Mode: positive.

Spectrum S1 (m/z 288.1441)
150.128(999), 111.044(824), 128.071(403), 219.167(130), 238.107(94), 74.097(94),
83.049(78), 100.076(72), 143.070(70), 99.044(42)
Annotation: Best ion formula, uncertain: C13H22NO6+. Estimated probability 0.77. Eluted at 3.0 min.
Ranked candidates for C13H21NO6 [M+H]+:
  CC(C)(C)OC(=O)NCC1CC(=O)CC(CC(=O)O)O1 0.17
  none of these 0.83

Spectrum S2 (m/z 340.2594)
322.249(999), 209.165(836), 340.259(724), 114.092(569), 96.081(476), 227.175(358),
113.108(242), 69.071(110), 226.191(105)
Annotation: Neutral losses: H2O to 322.249. The ion is C18H34N3O3+. Estimated probability 0.99. Eluted at 3.1 min.

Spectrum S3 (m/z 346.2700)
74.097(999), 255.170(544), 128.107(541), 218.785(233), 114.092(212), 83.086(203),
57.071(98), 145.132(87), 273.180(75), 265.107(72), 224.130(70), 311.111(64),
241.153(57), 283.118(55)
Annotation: Small ions: 128.107 C7H14NO+, 114.092 C6H12NO+, 83.086 C6H11+, 74.097 C4H12N+, 57.071 C4H9+. Tentative formulas, best first: C17H36N3O4+ 0.31. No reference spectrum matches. Eluted at 3.1 min.

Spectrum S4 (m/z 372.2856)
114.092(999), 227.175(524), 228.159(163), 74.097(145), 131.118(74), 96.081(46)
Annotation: C19H38N3O4+; most likely C19H37N3O4 as [M+H]+. No structure assigned. Estimated probability 0.77. Eluted at 3.1 min.

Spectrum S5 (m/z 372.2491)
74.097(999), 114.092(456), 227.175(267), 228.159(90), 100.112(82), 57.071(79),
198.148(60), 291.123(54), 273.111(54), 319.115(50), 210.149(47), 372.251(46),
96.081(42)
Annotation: C18H34N3O5+; most likely C18H33N3O5 as [M+H]+. No structure assigned. Likely class: Fatty Acyls. This scan alone may not settle the call. Estimated probability 0.71. Eluted at 3.1 min.

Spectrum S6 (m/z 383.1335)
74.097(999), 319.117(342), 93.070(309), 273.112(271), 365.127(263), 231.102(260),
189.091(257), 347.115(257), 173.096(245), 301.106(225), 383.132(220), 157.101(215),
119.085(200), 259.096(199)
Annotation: C18H23O9+; most likely C18H22O9 as [M+H]+. No structure assigned. Estimated probability 0.93. Eluted at 3.1 min.

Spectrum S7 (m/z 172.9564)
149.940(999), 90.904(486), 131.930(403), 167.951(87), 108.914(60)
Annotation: Likely inorganic or metal-containing ion. Estimated probability 0.80. Eluted at 3.1 min.

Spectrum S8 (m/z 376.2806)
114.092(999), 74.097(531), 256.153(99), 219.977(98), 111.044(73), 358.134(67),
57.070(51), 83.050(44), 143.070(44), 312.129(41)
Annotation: Small ions: 114.092 C6H12NO+, 111.044 C6H7O2+, 74.097 C4H12N+, 57.070 C4H9+. Tentative formulas, best first: C18H38N3O5+ 0.48. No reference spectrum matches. Eluted at 3.2 min.

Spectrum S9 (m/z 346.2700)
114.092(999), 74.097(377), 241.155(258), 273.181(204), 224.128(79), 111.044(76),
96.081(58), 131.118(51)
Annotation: Small ions: 131.118 C6H15N2O+, 114.092 C6H12NO+, 111.044 C6H7O2+, 96.081 C6H10N+, 74.097 C4H12N+. Tentative formulas, best first: C17H36N3O4+ 0.74. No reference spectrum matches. Eluted at 3.2 min.

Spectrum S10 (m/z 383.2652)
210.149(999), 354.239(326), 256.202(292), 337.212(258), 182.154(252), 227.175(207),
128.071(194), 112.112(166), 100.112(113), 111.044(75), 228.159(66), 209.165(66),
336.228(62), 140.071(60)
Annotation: C19H35N4O4+; most likely C19H34N4O4 as [M+H]+. No structure assigned. Estimated probability 0.87. Eluted at 3.2 min.

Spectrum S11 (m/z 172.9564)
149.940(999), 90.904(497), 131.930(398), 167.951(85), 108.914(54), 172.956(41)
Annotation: Likely inorganic or metal-containing ion. Estimated probability 0.80. Eluted at 3.2 min.

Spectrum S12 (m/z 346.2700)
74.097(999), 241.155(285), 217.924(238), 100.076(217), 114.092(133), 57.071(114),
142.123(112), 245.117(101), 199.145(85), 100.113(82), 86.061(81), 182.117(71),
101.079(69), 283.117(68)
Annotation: Small ions: 142.123 C8H16NO+, 114.092 C6H12NO+, 100.113 C6H14N+, 100.076 C5H10NO+, 74.097 C4H12N+. Tentative formulas, best first: C17H36N3O4+ 0.31. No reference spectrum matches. Eluted at 3.3 min.

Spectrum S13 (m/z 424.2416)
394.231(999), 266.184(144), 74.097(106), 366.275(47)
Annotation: Neutral losses: CH2O to 394.231. Small ions: 74.097 C4H12N+. No formula scored well. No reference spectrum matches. Eluted at 3.3 min.

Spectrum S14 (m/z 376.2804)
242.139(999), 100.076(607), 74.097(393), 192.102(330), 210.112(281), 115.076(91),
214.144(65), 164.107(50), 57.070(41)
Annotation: Small ions: 164.107 C10H14NO+, 115.076 C6H11O2+, 100.076 C5H10NO+, 74.097 C4H12N+. No formula scored well. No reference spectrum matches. Eluted at 3.3 min.

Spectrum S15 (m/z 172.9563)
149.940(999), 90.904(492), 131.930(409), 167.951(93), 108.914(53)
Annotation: Likely inorganic or metal-containing ion. Estimated probability 0.80. Eluted at 3.4 min.

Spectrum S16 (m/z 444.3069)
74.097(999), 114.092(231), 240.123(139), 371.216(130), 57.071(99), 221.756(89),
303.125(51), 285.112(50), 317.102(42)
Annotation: C22H42N3O6+; most likely C22H41N3O6 as [M+H]+. No structure assigned. This scan alone may not settle the call. Estimated probability 0.90. Eluted at 3.4 min.

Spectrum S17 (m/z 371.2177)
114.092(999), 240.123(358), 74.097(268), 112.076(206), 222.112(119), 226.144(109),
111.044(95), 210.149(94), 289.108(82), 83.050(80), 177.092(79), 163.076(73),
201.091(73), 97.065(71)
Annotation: Best ion formula, uncertain: C18H31N2O6+. Estimated probability 0.56. Eluted at 3.4 min.

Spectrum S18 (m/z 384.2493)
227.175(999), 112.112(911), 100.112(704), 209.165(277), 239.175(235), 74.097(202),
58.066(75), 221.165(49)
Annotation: Best ion formula, uncertain: C19H34N3O5+. This scan alone may not settle the call. Estimated probability 0.87. Eluted at 3.5 min.

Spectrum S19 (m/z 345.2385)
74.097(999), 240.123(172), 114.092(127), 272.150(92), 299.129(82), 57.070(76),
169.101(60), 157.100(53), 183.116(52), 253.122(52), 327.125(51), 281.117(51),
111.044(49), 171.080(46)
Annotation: Best ion formula, uncertain: C17H33N2O5+. Estimated probability 0.55. Eluted at 3.5 min.
Ranked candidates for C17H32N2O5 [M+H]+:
  CC(C)(C)OC(=O)NCCCCCC(=O)NCCCCCC(=O)O 0.12
  none of these 0.88

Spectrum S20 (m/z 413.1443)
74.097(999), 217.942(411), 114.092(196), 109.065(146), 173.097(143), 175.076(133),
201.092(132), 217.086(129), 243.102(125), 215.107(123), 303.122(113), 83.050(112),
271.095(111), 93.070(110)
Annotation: Best ion formula, uncertain: C19H25O10+. Eluted at 3.5 min.

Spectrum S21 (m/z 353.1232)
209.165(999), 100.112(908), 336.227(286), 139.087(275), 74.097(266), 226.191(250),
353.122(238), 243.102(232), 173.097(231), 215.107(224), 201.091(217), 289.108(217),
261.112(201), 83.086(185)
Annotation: Neutral losses: CH2O2 + H2O to 289.108. C17H21O8+; most likely C17H20O8 as [M+H]+. No structure assigned. Estimated probability 0.81. Eluted at 3.5 min.

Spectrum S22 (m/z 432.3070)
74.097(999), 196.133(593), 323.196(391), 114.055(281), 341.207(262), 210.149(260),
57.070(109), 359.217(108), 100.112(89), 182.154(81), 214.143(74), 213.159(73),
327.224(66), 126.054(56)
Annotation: Best ion formula, uncertain: C21H42N3O6+. Estimated probability 0.58. Eluted at 3.6 min.

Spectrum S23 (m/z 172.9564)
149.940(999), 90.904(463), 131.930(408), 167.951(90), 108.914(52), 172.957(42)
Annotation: Likely inorganic or metal-containing ion. Estimated probability 0.80. Eluted at 3.6 min.

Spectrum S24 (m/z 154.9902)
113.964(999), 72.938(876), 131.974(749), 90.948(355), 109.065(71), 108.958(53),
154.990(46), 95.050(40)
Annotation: Likely inorganic or metal-containing ion. Estimated probability 0.80. Eluted at 3.6 min.

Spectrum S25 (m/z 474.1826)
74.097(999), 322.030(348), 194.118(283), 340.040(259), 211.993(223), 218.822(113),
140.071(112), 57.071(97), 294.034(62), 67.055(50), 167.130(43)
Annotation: Small ions: 140.071 C7H10NO2+, 74.097 C4H12N+, 57.071 C4H9+. No formula scored well. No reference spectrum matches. Eluted at 3.6 min.

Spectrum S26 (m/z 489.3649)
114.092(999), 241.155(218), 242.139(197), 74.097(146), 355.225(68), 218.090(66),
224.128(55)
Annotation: Small ions: 114.092 C6H12NO+, 74.097 C4H12N+. Tentative formulas, best first: C24H49N4O6+ 0.17. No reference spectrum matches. Eluted at 3.7 min.

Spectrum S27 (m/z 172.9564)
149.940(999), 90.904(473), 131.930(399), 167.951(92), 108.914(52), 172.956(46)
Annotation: Likely inorganic or metal-containing ion. Estimated probability 0.80. Eluted at 3.7 min.

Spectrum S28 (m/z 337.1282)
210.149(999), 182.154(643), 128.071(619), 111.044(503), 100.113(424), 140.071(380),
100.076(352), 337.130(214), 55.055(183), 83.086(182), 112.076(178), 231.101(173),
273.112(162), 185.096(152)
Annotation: Neutral losses: CH2O2 + H2O to 273.112. Best ion formula, uncertain: C17H21O7+. Eluted at 3.7 min.

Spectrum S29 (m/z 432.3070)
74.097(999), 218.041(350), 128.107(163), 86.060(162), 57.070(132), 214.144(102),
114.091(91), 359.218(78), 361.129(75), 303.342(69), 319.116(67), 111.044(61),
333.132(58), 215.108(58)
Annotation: Small ions: 128.107 C7H14NO+, 114.091 C6H12NO+, 86.060 C4H8NO+, 74.097 C4H12N+, 57.070 C4H9+. No formula scored well. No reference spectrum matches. Eluted at 3.7 min.

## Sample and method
Source given for the study: environmental samples
Acquired on: Q Exactive
Study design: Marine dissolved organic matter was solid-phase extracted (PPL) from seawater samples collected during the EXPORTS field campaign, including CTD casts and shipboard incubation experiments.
Setting: shipboard incubation experiment
Method: LC-MS/MS positive mode, Q Exactive
Material: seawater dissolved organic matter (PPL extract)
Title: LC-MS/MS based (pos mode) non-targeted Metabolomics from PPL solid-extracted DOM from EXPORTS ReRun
